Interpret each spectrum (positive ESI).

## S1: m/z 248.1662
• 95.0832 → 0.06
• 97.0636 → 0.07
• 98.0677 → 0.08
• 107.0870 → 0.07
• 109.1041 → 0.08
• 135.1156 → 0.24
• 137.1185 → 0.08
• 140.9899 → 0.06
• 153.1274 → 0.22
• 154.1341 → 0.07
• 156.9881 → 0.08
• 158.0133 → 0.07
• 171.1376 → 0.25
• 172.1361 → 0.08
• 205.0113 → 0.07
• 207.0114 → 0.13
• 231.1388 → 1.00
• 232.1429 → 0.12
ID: Losses from the precursor: NH3 to 231.1388. Fragments with one fitting formula: 153.1274 C10H17O+. Candidate ion formulas, none certain: C12H26NO2S+ (score 0.21, explains 48%). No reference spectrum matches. It comes off at 5.7 min.

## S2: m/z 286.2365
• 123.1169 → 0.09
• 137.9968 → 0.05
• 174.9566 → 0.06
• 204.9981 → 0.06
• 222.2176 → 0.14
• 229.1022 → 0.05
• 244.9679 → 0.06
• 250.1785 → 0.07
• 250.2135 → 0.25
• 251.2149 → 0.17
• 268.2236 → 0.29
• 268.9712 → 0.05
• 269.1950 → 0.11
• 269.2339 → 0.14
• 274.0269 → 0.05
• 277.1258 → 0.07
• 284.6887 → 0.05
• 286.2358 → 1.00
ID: Ion C16H32NO3+, likely [M+H]+ of C16H31NO3; structure open. It comes off at 5.7 min.

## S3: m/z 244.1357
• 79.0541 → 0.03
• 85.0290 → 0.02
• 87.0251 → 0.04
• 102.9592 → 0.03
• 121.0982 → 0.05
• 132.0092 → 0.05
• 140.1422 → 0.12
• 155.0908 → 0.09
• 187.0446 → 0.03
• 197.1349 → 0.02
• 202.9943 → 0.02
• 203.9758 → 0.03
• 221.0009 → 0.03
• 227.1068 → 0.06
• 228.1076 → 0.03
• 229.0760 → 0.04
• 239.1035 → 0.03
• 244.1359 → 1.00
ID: Best ion formula, uncertain: C12H22NO2S+. A better scan would help confirm this. It comes off at 5.8 min.

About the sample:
Organism: Mus musculus
Instrument: maXis
Title: CalTech murine model autism study
MassIVE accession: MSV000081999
